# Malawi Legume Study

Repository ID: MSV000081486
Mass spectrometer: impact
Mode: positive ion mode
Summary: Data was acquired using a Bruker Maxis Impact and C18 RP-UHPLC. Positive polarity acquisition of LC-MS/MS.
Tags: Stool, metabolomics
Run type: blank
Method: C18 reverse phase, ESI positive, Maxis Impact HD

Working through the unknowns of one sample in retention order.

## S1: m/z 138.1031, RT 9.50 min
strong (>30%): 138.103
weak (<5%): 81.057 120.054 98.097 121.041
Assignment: [M+H]+ of C7H11N3; best candidate, uncertain: 2,4,6-triaminotoluene, Cc1c(N)cc(N)cc1N.
Structure candidates for C7H11N3 [M+H]+, most likely first: 2,4,6-triaminotoluene, Cc1c(N)cc(N)cc1N (0.50); 2-methyl-1,4-dihydro-1,5-diazocin-7-amine, CC1=CCN=CC(N)=CN1 (0.10); none of these (0.40)
Fragment ions: 138.103 precursor; 98.097 C6H12N+ (loss of CN2)

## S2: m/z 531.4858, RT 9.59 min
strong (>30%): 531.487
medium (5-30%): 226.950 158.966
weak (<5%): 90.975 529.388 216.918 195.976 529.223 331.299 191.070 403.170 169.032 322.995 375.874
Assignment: The ion is C32H64N2NaO2+. Another ion of the same compound would help confirm this.

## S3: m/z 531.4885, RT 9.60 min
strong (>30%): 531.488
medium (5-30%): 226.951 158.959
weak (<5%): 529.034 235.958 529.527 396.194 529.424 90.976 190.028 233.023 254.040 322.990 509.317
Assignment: Ion formula probably C32H64N2NaO2+. Another ion of the same compound would help confirm this.

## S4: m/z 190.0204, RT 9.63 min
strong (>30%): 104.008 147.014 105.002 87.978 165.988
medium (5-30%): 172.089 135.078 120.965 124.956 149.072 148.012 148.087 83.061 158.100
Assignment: Precursor loses HNCO to 147.014.

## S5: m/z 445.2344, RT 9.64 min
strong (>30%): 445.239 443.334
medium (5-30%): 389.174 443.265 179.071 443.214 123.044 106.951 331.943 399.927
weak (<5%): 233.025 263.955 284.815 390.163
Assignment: Precursor loses C4H8 to 389.174.

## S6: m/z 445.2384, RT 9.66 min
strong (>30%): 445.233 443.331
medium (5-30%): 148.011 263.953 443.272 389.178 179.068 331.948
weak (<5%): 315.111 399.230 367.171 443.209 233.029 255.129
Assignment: Precursor loses CH2O2 to 399.230, C4H8 to 389.178.

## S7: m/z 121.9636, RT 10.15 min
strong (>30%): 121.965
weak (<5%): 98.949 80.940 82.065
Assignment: Reads as inorganic or metal-containing ion.

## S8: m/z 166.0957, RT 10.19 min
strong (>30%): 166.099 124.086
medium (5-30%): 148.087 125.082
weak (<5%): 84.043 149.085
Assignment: Ion C8H12N3O+, likely [M+H]+ of C8H11N3O; structure open.
Structure candidates for C8H11N3O [M+H]+, most likely first: CC(=O)Nc1ccc(C)c(N)n1 (in silico) (0.08); CC(=O)Nc1cc(C)cc(N)n1 (in silico) (0.04); CC(=O)Nc1nc(N)ccc1C (in silico) (0.03); none of these (0.85)
Fragment ions: 166.099 precursor; 148.087 C8H10N3+ (loss of H2O); 124.086 C6H10N3+ (loss of C2H2O)

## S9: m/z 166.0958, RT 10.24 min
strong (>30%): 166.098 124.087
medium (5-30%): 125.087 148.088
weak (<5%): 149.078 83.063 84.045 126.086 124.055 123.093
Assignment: Ion formula probably C10H13O2+. What was isolated is the M+1 isotope of that ion.

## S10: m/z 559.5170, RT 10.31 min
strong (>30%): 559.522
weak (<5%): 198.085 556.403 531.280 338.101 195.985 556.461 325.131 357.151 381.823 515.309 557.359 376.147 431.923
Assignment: Ion formula probably C34H68N2NaO2+. Another ion of the same compound would help confirm this.

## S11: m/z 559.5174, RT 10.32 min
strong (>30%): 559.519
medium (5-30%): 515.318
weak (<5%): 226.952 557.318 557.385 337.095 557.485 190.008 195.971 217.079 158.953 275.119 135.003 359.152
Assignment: Ion formula probably C34H68N2NaO2+. Another ion of the same compound would help confirm this.

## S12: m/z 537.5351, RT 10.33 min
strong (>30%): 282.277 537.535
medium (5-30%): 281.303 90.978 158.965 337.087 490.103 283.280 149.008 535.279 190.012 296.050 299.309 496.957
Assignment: Ion formula probably C34H69N2O2+.
Structure candidates for C34H68N2O2 [M+H]+, most likely first: N-[2-(hexadecanoylamino)ethyl]hexadecanamide, CCCCCCCCCCCCCCCC(=O)NCCNC(=O)CCCCCCCCCCCCCCC (0.38); none of these (0.62)
Fragment ions: 537.535 precursor; 282.277 C18H36NO+

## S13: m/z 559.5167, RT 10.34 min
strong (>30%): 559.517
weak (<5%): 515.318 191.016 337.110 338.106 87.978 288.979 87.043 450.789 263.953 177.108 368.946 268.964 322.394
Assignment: Ion formula probably C34H68N2NaO2+. Another ion of the same compound would help confirm this.

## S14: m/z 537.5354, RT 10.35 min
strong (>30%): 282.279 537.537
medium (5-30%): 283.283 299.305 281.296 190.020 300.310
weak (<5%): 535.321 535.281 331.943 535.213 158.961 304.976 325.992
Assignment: Tentatively N-[2-(hexadecanoylamino)ethyl]hexadecanamide, CCCCCCCCCCCCCCCC(=O)NCCNC(=O)CCCCCCCCCCCCCCC or a related isomer (C34H68N2O2, [M+H]+). A better scan would help confirm this.
Structure candidates for C34H68N2O2 [M+H]+, most likely first: N-[2-(hexadecanoylamino)ethyl]hexadecanamide, CCCCCCCCCCCCCCCC(=O)NCCNC(=O)CCCCCCCCCCCCCCC (0.69); none of these (0.31)
Fragment ions: 537.537 precursor; 299.305 C18H39N2O+; 282.279 C18H36NO+; 281.296 C18H37N2+

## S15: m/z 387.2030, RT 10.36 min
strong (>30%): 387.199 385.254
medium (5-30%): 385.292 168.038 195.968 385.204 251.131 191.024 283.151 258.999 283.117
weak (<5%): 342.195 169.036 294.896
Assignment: Ion formula probably C20H27N4O4+. A better scan would help confirm this.

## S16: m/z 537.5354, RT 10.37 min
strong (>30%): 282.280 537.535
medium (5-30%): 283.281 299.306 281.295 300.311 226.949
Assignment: Tentatively N-[2-(hexadecanoylamino)ethyl]hexadecanamide, CCCCCCCCCCCCCCCC(=O)NCCNC(=O)CCCCCCCCCCCCCCC or a related isomer (C34H68N2O2, [M+H]+). A better scan would help confirm this.
Structure candidates for C34H68N2O2 [M+H]+, most likely first: N-[2-(hexadecanoylamino)ethyl]hexadecanamide, CCCCCCCCCCCCCCCC(=O)NCCNC(=O)CCCCCCCCCCCCCCC (0.69); none of these (0.31)
Fragment ions: 537.535 precursor; 299.306 C18H39N2O+; 282.280 C18H36NO+; 281.295 C18H37N2+

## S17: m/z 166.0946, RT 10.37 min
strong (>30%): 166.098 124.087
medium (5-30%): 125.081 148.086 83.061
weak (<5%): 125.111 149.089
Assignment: Ranked ion formulas (unconfirmed): C6H13N3NaO+ (64% of fragment height). Fragments with one fitting formula: 83.061 C4H7N2+.

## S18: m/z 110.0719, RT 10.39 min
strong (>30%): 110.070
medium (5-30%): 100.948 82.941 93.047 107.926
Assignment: Ion formula probably C5H8N3+. A better scan would help confirm this.
